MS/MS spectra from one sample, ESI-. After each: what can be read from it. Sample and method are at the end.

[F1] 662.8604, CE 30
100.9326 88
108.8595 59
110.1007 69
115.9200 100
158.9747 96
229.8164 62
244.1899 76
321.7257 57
Likely inorganic or metal-containing ion. RT 9.4 min.

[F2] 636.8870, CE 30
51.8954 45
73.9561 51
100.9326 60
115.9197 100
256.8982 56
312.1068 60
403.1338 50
Likely inorganic or metal-containing ion. RT 9.4 min.

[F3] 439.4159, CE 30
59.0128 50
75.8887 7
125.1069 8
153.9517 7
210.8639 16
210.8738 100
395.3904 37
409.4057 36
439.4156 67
Best ion formula, uncertain: C28H55O3-. The call may need more than this one scan. RT 9.4 min.

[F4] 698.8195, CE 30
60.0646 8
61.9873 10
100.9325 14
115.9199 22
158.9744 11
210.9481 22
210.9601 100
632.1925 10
Likely inorganic or metal-containing ion. RT 9.4 min.

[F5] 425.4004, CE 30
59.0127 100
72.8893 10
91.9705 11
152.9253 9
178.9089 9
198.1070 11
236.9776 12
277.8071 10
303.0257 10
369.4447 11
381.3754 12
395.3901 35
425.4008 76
Best ion formula, uncertain: C27H53O3-. RT 9.4 min.

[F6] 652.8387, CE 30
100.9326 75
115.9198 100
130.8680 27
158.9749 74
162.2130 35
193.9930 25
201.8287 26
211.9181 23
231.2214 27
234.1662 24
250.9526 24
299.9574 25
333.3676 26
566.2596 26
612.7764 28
Likely inorganic or metal-containing ion. RT 9.4 min.

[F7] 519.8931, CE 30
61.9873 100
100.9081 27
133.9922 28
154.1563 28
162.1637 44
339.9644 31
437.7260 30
Likely inorganic or metal-containing ion. RT 9.4 min.

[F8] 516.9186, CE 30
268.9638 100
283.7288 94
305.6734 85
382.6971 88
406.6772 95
Likely inorganic or metal-containing ion. RT 9.4 min.

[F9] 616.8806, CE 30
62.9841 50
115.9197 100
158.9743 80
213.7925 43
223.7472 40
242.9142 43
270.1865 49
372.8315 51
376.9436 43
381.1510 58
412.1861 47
Likely inorganic or metal-containing ion. RT 9.5 min.

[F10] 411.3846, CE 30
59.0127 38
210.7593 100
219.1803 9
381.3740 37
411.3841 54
Best ion formula, uncertain: C26H51O3-. RT 9.5 min.

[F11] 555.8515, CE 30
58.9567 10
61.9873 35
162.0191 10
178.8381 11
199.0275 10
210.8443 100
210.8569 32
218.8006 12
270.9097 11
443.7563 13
Likely inorganic or metal-containing ion. RT 9.5 min.

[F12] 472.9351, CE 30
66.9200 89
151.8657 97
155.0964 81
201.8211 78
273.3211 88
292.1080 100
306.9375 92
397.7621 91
Likely inorganic or metal-containing ion. RT 9.5 min.

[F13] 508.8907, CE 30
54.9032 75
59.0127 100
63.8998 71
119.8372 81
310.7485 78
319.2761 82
Likely inorganic or metal-containing ion. RT 9.5 min.

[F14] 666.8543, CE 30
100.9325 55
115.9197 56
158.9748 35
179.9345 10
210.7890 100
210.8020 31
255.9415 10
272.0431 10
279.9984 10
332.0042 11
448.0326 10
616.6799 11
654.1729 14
Likely inorganic or metal-containing ion. RT 9.5 min.

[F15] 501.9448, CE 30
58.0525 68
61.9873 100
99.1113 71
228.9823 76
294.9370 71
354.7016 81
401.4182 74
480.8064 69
Likely inorganic or metal-containing ion. RT 9.5 min.

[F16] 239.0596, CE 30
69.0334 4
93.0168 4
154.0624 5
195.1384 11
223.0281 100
Ranked ion formulas (unconfirmed): C8H15O6S- (33% of fragment height). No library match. RT 9.5 min.

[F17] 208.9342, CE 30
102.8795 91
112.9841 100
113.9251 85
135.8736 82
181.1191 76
Likely inorganic or metal-containing ion. RT 9.5 min.

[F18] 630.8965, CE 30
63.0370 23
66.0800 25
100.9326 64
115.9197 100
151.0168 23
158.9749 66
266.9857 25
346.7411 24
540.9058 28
Likely inorganic or metal-containing ion. RT 9.5 min.

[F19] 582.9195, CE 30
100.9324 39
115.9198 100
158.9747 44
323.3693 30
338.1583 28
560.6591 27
Likely inorganic or metal-containing ion. RT 9.5 min.

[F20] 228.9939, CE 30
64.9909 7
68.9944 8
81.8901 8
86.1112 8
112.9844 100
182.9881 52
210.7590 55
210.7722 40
Likely inorganic or metal-containing ion. RT 9.6 min.

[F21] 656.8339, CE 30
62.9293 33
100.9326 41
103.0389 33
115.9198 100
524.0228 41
Likely inorganic or metal-containing ion. RT 9.6 min.

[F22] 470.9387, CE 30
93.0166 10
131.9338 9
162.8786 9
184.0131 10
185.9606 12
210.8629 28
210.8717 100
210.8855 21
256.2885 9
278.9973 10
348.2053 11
Likely inorganic or metal-containing ion. RT 9.6 min.

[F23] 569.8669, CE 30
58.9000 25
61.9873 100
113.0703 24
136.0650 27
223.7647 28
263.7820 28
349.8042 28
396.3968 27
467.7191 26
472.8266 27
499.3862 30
Likely inorganic or metal-containing ion. RT 9.6 min.

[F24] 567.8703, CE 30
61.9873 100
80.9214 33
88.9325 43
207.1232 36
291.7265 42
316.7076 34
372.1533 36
Likely inorganic or metal-containing ion. RT 9.6 min.

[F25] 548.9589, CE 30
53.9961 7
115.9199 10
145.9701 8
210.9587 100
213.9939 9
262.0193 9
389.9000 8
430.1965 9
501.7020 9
Likely inorganic or metal-containing ion. RT 9.6 min.

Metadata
Mass spectrometer: Thermo Q Exactive HF-X Orbitrap
Sample: run type: pooled QC; method: reversed phase C30, polarity switching; chromatography: Reversed phase; Thermo Accucore C30 (150 x 2.1 mm, 2.6 µm); sec fraction: QC Pool; material: Blood (plasma)
Data set: Lipidomics characterization from plasma VLDL fractions isolated from human PNPLA3 wild type and human PNPLA3(I148M) knock in mice.
